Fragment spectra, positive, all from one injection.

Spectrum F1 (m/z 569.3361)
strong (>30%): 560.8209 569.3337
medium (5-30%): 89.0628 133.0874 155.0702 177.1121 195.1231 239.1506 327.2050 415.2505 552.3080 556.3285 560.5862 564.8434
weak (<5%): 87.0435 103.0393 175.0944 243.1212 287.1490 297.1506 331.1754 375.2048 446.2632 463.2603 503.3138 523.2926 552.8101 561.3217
By mass alone: 103.0393 C4H7O3+, 87.0435 C4H7O2+. RT 0.3 min.

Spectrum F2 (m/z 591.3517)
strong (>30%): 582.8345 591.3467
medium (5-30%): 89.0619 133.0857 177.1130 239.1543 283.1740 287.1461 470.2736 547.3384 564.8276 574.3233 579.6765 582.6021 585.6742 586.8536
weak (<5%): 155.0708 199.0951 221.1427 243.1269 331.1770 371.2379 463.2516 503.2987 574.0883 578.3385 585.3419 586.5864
By mass alone: 155.0708 C8H11O3+. RT 0.3 min.

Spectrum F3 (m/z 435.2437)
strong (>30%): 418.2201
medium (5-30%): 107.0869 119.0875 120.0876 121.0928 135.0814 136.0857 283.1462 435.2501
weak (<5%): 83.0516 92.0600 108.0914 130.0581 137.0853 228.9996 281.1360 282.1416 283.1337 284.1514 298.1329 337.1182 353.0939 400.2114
Losses from the precursor: NH3 to 418.2201. By mass alone: 135.0814 C9H11O+. RT 0.6 min.

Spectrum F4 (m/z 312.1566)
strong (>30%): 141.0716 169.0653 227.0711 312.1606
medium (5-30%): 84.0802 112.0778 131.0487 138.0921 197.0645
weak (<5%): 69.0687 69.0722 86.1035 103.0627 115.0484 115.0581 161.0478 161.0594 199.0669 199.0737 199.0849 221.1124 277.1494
By mass alone: 138.0921 C8H12NO+, 84.0802 C5H10N+. RT 0.7 min.

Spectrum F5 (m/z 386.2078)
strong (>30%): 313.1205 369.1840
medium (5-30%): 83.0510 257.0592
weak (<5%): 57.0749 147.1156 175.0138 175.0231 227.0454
Tentative composition C19H33NO5P+. (p = 0.57). RT 0.7 min.
Fragment ions: 257.0592 = C11H14O5P+; 313.1205 = C15H22O5P+ (loss of C4H11N); 369.1840 = C19H30O5P+ (loss of NH3)

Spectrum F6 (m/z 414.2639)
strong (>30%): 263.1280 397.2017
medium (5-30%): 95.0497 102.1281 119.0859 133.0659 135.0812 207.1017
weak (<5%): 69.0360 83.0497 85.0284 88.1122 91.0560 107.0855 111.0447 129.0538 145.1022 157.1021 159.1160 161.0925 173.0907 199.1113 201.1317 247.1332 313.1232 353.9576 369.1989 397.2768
By mass alone: 135.0812 C9H11O+, 119.0859 C9H11+, 102.1281 C6H16N+, 95.0497 C6H7O+. RT 1.0 min.

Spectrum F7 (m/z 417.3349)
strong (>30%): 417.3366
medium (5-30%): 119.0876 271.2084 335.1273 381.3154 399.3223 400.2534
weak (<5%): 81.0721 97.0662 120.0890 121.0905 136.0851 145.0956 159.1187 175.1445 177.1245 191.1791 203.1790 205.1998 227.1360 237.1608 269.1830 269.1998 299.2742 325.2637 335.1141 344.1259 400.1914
Likely formula C27H44O3 ([M+H]+, ion C27H45O3+). RT 1.1 min.

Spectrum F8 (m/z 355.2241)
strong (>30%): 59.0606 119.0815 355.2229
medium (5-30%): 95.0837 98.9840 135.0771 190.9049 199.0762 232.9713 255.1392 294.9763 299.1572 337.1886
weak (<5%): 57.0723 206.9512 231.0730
By mass alone: 119.0815 C4H11N2O2+, 59.0606 C2H7N2+. RT 1.2 min.

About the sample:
Sample metadata: method: positive ion mode; run type: pooled QC
Study: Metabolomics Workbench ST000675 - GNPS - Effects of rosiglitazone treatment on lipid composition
